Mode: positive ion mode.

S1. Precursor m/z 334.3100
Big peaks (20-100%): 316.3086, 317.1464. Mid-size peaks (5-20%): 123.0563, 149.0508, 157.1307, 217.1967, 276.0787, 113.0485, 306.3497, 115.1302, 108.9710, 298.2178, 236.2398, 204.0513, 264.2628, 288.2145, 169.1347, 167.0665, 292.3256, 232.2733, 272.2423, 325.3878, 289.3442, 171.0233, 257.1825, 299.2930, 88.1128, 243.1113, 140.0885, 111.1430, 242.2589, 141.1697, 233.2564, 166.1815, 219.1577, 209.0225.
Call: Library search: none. No confident formula. By mass alone: 88.1128 C5H14N+. Observed at 38.5 min.

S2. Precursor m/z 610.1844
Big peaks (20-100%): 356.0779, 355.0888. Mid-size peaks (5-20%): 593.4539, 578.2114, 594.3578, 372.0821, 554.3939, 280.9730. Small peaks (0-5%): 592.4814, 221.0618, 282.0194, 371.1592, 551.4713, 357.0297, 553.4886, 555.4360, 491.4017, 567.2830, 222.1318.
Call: Reads as siloxane background ion. This scan alone may not settle the call. Confidence 0.93. Observed at 39.0 min.

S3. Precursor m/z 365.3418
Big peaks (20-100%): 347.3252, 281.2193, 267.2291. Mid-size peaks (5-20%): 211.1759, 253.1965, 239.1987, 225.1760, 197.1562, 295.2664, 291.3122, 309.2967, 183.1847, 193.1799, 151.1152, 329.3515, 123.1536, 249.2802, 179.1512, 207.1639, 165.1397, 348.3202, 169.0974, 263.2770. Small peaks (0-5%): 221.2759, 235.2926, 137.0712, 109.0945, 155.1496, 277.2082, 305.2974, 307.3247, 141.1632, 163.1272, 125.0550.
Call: Ion formula C24H45O2+; adduct and structure open. This scan alone may not settle the call. Much of the strong signal is not assigned to this ion. Observed at 39.0 min.

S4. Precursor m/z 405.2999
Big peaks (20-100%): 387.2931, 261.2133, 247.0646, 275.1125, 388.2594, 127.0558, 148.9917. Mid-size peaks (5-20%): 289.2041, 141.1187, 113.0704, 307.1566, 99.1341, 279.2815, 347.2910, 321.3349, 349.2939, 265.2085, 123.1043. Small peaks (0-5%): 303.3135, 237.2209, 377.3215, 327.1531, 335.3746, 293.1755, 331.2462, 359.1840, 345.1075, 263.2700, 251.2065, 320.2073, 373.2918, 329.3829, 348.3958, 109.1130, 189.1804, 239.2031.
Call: Best ion formula, uncertain: C25H41O4+. Much of the strong signal is not assigned to this ion. Observed at 39.1 min.

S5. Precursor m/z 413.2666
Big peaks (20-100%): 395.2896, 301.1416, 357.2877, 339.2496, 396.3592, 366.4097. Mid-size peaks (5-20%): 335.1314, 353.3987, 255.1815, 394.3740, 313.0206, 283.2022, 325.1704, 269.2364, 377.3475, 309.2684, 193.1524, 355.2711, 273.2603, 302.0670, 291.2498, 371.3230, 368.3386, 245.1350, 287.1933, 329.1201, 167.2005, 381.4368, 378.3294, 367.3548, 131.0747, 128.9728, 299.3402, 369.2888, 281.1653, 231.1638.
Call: Best ion formula, uncertain: C24H38NaO4+. Observed at 39.1 min.

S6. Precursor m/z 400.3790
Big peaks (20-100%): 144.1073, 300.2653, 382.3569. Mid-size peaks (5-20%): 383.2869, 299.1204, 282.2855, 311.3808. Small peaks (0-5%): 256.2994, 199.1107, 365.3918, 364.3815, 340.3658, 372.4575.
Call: Ion formula C24H50NO3+; adduct and structure open. Much of the strong signal is not assigned to this ion. Observed at 39.3 min.

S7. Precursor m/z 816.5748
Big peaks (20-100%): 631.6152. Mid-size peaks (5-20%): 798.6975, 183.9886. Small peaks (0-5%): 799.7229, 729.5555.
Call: Ion formula C44H83NO10P+; adduct and structure open. This scan alone may not settle the call. Observed at 39.4 min.

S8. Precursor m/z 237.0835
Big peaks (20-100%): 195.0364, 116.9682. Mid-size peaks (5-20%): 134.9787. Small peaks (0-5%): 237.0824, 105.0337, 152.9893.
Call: Reads as calcium adduct ion (CaC8H21O3S+). Confidence 0.93. Observed at 39.6 min.

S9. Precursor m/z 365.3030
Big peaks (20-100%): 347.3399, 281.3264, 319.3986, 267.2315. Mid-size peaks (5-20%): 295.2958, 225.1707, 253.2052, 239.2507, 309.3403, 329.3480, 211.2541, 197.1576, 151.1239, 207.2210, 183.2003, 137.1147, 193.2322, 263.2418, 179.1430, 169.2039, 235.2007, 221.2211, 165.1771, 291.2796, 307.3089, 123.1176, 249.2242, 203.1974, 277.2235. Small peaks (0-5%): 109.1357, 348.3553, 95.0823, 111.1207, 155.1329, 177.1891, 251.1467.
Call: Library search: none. No confident formula. By mass alone: 151.1239 C9H15N2+, 123.1176 C9H15+. Observed at 41.1 min.

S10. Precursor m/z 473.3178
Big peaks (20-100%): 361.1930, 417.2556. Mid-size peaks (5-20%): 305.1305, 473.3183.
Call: Ion C29H46O3P+, likely [M+H]+ of C29H45O3P; structure open. Class: Benzene and substituted derivatives. Confidence 0.70. Observed at 41.3 min.
Structure candidates for C29H45O3P [M+H]+, most likely first: CC(C)(C)c1ccc(OP(C)(=O)Oc2ccc(C(C)(C)C)cc2C(C)(C)C)c(C(C)(C)C)c1 0.30; bis(2,4-ditert-butylphenyl) methyl phosphite, COP(Oc1ccc(C(C)(C)C)cc1C(C)(C)C)Oc1ccc(C(C)(C)C)cc1C(C)(C)C 0.11; Cc1cc(C(C)(C)C)c(OP(O)Oc2ccc(C(C)(C)C)cc2C(C)(C)C)c(C(C)(C)C)c1 0.04; Cc1cc(C(C)(C)C)cc(C(C)(C)C)c1OP(O)Oc1ccc(C(C)(C)C)cc1C(C)(C)C 0.03; not listed 0.52
Peak formulas, by exact mass: 305.1305: C17H22O3P+ loss of C12H24; 361.1930: C21H30O3P+ loss of C8H16; 417.2556: C25H38O3P+ loss of C4H8; 473.3183: C29H46O3P+ precursor

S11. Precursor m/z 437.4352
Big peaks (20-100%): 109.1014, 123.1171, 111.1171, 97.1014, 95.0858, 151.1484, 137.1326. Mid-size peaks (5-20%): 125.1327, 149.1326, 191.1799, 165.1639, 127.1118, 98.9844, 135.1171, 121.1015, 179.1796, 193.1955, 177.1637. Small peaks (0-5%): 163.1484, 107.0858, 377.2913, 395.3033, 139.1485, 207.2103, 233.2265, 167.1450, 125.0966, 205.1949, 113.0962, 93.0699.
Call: Ion C29H57O2+, likely [M+H]+ of C29H56O2; structure open. Confidence 0.86. Observed at 42.1 min.
Peak formulas, by exact mass: 95.0858: C7H11+; 97.1014: C7H13+; 107.0858: C8H11+; 109.1014: C8H13+; 111.1171: C8H15+; 121.1015: C9H13+; 123.1171: C9H15+; 125.1327: C9H17+; 127.1118: C8H15O+; 135.1171: C10H15+; 137.1326: C10H17+; 149.1326: C11H17+; 151.1484: C11H19+; 163.1484: C12H19+; 165.1639: C12H21+; 177.1637: C13H21+; 179.1796: C13H23+; 191.1799: C14H23+; 193.1955: C14H25+

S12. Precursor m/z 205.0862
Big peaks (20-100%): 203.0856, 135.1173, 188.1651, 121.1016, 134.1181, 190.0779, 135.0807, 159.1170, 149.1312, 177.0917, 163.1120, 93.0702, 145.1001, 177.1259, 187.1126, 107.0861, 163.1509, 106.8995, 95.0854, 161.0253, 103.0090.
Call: Best ion formula, uncertain: C12H13O3+. The call may need more than this one scan. Observed at 43.4 min.

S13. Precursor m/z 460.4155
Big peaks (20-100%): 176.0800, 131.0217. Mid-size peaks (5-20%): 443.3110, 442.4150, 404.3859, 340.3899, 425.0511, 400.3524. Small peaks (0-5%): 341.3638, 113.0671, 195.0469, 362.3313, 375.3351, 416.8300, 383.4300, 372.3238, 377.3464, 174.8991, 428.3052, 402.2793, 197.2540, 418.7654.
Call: Best ion formula, uncertain: C30H54NO2+. Much of the strong signal is not assigned to this ion. Observed at 43.9 min.

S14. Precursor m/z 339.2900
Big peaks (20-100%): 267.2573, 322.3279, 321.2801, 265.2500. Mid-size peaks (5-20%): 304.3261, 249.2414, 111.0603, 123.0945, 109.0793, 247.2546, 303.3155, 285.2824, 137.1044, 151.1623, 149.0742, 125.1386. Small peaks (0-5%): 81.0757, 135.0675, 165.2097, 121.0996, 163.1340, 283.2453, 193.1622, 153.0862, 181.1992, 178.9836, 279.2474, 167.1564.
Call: Ion formula C21H39O3+; adduct and structure open. This scan alone may not settle the call. Much of the strong signal is not assigned to this ion. Observed at 44.3 min.

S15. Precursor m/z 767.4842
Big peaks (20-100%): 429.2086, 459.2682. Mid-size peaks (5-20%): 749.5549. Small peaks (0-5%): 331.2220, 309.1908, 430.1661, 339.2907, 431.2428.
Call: Ion formula C40H73NaO10P+; adduct and structure open. This scan alone may not settle the call. Observed at 44.6 min.

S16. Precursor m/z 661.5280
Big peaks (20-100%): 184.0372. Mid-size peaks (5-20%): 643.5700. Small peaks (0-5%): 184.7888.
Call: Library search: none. Formula candidates: C36H74N2O6P+ (score 0.13, explains 55%). Observed at 44.9 min.

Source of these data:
Organism: Homo sapiens
Mass spectrometer: LTQ Orbitrap Velos
Sample metadata: method: lipidomics, positive mode, LC-MS/MS, LTQ Orbitrap Velos; material: primary human airway epithelial cells; treatment: icMERS-CoV infection; time: 48 h; extract: MPLEx chloroform/methanol, lipid phase
Title: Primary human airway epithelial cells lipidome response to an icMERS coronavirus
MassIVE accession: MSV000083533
